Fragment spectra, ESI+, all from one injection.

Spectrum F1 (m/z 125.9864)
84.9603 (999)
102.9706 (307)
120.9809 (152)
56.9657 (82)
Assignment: Probably not a sample metabolite as such: calcium adduct ion, CaC3H4NO2+. Confidence 0.65. Observed at 93 s.

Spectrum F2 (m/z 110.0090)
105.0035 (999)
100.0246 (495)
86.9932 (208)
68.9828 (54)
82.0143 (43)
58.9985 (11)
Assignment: Probably not a sample metabolite as such: magnesium adduct ion, MgC3H4NO2+. Confidence 0.97. Observed at 93 s.

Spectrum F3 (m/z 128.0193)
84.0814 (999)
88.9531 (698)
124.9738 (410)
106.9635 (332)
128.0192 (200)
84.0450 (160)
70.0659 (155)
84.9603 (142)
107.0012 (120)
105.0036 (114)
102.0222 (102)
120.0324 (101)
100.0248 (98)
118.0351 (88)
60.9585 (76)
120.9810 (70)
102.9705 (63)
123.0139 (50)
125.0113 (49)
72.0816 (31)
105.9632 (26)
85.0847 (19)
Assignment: Probably not a sample metabolite as such: magnesium adduct ion, MgC3H6NO3+. This scan alone may not settle the call. Confidence 0.71. Observed at 94 s.

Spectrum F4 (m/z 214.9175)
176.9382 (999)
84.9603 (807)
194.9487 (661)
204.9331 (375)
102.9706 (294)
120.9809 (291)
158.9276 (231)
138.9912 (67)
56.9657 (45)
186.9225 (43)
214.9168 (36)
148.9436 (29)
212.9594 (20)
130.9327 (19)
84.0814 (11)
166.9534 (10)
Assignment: Likely inorganic or metal-containing ion. Confidence 0.80. Observed at 94 s.

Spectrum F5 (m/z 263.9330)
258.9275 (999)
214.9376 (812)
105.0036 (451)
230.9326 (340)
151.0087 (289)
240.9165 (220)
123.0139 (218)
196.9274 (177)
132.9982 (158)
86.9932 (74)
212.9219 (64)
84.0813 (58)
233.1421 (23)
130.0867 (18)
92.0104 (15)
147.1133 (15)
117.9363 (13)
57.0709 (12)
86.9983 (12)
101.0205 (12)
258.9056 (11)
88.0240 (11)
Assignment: Likely inorganic or metal-containing ion. Confidence 0.80. Observed at 94 s.

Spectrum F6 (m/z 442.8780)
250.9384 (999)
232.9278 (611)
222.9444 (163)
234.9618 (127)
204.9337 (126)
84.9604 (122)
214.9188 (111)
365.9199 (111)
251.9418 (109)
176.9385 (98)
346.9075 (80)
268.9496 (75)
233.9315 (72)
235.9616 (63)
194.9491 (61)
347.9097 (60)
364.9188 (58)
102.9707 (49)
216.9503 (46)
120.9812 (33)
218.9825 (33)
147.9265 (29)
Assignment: Likely inorganic or metal-containing ion. Confidence 0.80. Observed at 95 s.

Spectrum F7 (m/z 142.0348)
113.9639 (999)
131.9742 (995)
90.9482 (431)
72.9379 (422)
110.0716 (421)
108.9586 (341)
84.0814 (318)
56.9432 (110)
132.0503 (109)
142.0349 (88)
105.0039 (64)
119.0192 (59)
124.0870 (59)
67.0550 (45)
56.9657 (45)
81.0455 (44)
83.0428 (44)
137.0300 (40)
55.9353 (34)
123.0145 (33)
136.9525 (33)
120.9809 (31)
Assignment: Unknown. Observed at 95 s.

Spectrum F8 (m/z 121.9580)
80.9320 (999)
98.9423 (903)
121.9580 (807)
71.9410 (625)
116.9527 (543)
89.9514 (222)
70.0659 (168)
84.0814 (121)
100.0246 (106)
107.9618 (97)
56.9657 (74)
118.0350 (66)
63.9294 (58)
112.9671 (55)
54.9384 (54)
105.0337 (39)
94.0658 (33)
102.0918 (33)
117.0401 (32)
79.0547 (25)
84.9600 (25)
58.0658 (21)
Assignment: Likely inorganic or metal-containing ion. Confidence 0.80. Observed at 95 s.

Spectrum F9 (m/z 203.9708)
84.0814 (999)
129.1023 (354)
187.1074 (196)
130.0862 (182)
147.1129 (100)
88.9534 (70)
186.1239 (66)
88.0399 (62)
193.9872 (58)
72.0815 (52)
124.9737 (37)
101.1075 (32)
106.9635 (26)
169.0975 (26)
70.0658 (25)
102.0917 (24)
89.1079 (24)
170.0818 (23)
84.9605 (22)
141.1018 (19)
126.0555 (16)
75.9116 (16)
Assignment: No confident match or formula. Observed at 96 s.

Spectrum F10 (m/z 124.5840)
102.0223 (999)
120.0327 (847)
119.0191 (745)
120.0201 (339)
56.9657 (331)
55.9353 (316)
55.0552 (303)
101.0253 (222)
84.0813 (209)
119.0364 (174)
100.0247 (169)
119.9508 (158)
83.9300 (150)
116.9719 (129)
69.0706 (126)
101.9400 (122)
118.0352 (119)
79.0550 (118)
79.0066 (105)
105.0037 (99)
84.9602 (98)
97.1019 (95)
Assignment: No confident match or formula. Observed at 97 s.

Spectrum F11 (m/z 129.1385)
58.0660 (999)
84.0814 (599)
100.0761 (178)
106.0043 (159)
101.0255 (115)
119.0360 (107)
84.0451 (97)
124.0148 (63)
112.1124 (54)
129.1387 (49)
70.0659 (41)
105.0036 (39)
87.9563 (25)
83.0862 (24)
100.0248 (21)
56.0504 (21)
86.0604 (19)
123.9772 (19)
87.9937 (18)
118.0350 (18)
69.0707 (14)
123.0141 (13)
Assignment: Likely formula C7H16N2 ([M+H]+, ion C7H17N2+). Likely class: Organonitrogen compounds. Confidence 0.78. Observed at 98 s.
Candidates for C7H16N2 [M+H]+, with the chance of each: N'-[(E)-but-2-enyl]propane-1,3-diamine, CC=CCNCCCN 0.17 | N'-(cyclopropylmethyl)propane-1,3-diamine, NCCCNCC1CC1 0.05 | something else 0.78
Annotated peaks: m/z 129.1387 C7H17N2+ (precursor) | m/z 112.1124 C7H14N+ (loss of NH3) | m/z 84.0814 C5H10N+ (loss of C2H7N) | m/z 70.0659 C4H8N+ (loss of C3H9N) | m/z 58.0660 C3H8N+ (loss of C4H9N)

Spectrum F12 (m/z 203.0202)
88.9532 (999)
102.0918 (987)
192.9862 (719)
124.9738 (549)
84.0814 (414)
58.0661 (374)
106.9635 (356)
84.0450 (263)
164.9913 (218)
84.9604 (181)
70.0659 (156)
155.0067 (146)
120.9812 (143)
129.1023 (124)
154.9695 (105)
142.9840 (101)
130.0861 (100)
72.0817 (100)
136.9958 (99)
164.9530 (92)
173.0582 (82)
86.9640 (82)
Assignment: Precursor loses C6H6 to 124.9738. Observed at 98 s.

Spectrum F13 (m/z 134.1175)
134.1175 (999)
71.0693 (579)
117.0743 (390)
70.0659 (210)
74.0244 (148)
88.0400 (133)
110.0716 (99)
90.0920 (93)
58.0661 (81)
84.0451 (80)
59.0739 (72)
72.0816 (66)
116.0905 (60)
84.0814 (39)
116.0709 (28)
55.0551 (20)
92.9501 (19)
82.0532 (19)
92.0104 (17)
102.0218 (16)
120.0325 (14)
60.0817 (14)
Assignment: Best ion formula, uncertain: C6H16NO2+. This scan alone may not settle the call. Some main peaks are unassigned, so the spectrum may be mixed. Observed at 100 s.

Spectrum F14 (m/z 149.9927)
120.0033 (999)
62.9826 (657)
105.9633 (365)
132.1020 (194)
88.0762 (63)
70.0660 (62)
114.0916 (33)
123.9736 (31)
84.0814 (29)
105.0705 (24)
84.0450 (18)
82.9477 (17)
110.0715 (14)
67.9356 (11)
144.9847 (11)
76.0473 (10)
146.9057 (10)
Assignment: No annotation. Observed at 102 s.

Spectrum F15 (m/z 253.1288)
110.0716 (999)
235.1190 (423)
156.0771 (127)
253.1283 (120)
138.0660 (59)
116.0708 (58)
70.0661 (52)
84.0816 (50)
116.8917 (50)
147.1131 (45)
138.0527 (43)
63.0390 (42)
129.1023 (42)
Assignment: Tentatively Histidylproline, NC(Cc1c[nH]cn1)C(=O)N1CCCC1C(=O)O or a related isomer (C11H16N4O3, [M+H]+). Likely class: Carboxylic acids and derivatives. Confidence 0.54. Observed at 104 s.
Candidates for C11H16N4O3 [M+H]+, with the chance of each: Histidylproline, NC(Cc1c[nH]cn1)C(=O)N1CCCC1C(=O)O 0.54 | Pro-His, O=C(O)C(Cc1cnc[nH]1)NC(=O)C1CCCN1 0.03 | something else 0.43
Annotated peaks: m/z 253.1283 C11H17N4O3+ (precursor) | m/z 235.1190 C11H15N4O2+ (loss of H2O) | m/z 156.0771 C6H10N3O2+ (loss of C5H7NO) | m/z 138.0660 C6H8N3O+ (loss of C5H9NO2) | m/z 129.1023 C6H13N2O+ (loss of C5H4N2O2) | m/z 116.0708 C5H10NO2+ (loss of C6H7N3O) | m/z 110.0716 C5H8N3+ (loss of C6H9NO3) | m/z 84.0816 C5H10N+ (loss of C6H7N3O3) | m/z 70.0661 C4H8N+ (loss of C7H9N3O3)

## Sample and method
Acquired on: Q Exactive
Method: iterative inclusion list acquisition
Material: sewage sludge
Dataset: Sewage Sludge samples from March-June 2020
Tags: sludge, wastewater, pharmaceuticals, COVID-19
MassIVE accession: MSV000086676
